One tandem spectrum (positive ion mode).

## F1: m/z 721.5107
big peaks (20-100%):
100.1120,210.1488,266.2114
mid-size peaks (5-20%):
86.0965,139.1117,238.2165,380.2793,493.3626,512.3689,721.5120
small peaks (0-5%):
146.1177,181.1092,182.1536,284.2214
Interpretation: Likely formula C39H68N4O8 ([M+H]+, ion C39H69N4O8+). tR 686 s.

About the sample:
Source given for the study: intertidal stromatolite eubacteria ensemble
Acquired on: Q Exactive
Method: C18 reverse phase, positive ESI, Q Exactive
Setting: stromatolite barrage pool
Material: pool water (dissolved organic matter)
Site: S8
Extract: methanol (100%)
Dataset: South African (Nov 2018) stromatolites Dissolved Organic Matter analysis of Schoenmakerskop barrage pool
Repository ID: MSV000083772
